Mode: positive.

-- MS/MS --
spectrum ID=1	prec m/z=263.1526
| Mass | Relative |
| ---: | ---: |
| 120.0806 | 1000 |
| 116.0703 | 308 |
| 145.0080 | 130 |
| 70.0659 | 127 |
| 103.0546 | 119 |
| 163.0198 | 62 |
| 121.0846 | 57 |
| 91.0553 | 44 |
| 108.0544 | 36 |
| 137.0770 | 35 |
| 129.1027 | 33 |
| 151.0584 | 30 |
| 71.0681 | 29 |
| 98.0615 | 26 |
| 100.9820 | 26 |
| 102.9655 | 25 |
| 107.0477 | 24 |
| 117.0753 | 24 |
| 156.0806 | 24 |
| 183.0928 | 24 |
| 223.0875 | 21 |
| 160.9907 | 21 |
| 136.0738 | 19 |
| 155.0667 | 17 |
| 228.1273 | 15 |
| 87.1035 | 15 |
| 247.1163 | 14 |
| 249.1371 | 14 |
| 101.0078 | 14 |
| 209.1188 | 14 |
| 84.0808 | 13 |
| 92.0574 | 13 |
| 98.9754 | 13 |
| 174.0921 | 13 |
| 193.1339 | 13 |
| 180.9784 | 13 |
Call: Low-mass fragments fit 120.0806 C8H10N+, 116.0703 C5H10NO2+, 103.0546 C8H7+, 70.0659 C4H8N+. Commonly read as 120.0806 (phenylalanine immonium), though other structures fit. No confident formula. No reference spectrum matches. RT = 121 s

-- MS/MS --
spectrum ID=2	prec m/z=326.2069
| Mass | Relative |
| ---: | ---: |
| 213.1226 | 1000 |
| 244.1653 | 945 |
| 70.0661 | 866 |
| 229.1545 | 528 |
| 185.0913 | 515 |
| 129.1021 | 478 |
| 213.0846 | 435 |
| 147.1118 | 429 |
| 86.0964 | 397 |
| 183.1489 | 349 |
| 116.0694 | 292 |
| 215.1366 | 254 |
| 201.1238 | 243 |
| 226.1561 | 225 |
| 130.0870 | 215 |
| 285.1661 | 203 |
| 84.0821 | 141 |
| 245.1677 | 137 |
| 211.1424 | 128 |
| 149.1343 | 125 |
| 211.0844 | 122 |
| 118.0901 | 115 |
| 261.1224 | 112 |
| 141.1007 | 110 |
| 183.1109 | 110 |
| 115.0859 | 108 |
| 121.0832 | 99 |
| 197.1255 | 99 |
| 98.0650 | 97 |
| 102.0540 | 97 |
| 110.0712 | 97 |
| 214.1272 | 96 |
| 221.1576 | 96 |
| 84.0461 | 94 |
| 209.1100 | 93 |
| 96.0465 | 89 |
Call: Likely formula C16H27N3O4 ([M+H]+, ion C16H28N3O4+). This scan alone may not settle the call. Estimated probability 0.92. RT = 121 s.
Peak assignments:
  244.1653: C11H22N3O3+ (C5H6O lost)
  229.1545: C11H21N2O3+ (C5H7NO lost)
  215.1366: C10H19N2O3+ (C6H9NO lost)
  213.1226: C10H17N2O3+ (C6H11NO lost)
  213.0846: C9H13N2O4+ (C7H15N lost)
  211.1424: C11H19N2O2+ (C5H9NO2 lost)
  201.1238: C9H17N2O3+ (C7H11NO lost)
  185.0913: C8H13N2O3+ (C8H15NO lost)
  183.1489: C10H19N2O+ (C6H9NO3 lost)
  183.1109: C9H15N2O2+ (C7H13NO2 lost)
  147.1118: C6H15N2O2+ (C10H13NO2 lost)
  141.1007: C7H13N2O+ (C9H15NO3 lost)
  130.0870: C6H12NO2+ (C10H16N2O2 lost)
  129.1021: C6H13N2O+ (C10H15NO3 lost)
  116.0694: C5H10NO2+
  115.0859: C5H11N2O+
  110.0712: C5H8N3+
  102.0540: C4H8NO2+
  86.0964: C5H12N+
  70.0661: C4H8N+
Structure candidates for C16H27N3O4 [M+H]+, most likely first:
  Ile-Pro-Pro, CCC(C)C(N)C(=O)N1CCCC1C(=O)N1CCCC1C(=O)O (27%)
  Leu-Pro-Pro, CC(C)CC(N)C(=O)N1CCCC1C(=O)N1CCCC1C(=O)O (22%)
  Pro-Ile-Pro, CCC(C)C(NC(=O)C1CCCN1)C(=O)N1CCCC1C(=O)O (3%)
  something else (48%)

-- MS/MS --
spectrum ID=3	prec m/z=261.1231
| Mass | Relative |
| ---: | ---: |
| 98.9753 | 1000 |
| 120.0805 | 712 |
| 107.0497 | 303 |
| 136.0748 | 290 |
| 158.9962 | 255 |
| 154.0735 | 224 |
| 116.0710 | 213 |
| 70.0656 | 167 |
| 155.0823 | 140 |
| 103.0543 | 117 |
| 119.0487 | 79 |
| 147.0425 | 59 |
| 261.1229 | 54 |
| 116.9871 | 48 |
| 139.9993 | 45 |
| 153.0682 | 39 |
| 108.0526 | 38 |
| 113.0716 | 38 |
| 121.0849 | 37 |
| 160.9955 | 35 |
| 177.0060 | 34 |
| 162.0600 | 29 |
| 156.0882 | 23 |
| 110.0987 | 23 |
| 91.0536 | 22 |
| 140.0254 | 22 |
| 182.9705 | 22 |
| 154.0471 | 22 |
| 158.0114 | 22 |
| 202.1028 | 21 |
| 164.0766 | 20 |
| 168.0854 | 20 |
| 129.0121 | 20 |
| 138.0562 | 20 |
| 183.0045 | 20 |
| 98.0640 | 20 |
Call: Likely cyclo(tyrosyl-prolyl), O=C1NC(Cc2ccc(O)cc2)C(=O)N2CCCC12 or a close isomer (C14H16N2O3, [M+H]+). Estimated probability 0.84. RT = 121 s.
Peak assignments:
  261.1229: precursor
  155.0823: C7H11N2O2+ (C7H6O lost)
  147.0425: C9H7O2+ (C5H10N2O lost)
  136.0748: C8H10NO+ (C6H7NO2 lost)
  120.0805: C8H10N+ (C6H7NO3 lost)
  119.0487: C8H7O+ (C6H10N2O2 lost)
  116.0710: C5H10NO2+ (C9H7NO lost)
  107.0497: C7H7O+ (C7H10N2O2 lost)
  103.0543: C8H7+ (C6H10N2O3 lost)
  70.0656: C4H8N+ (C10H9NO3 lost)
Structure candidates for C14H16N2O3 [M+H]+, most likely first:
  cyclo(tyrosyl-prolyl), O=C1NC(Cc2ccc(O)cc2)C(=O)N2CCCC12 (84%)
  O=C1NC2CCCN(C2=O)C1Cc1ccc(O)cc1 (5%)
  something else (11%)

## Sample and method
Organism or sample type: Pseudomonas aeruginosa
Instrument: impact
Porcine gastric mucin % w/v: 1
Medium: Cordwell artificial sputum medium
Strain: PAO1
Time: 72 h
Setting: static 24-well plate, 37 C
Title: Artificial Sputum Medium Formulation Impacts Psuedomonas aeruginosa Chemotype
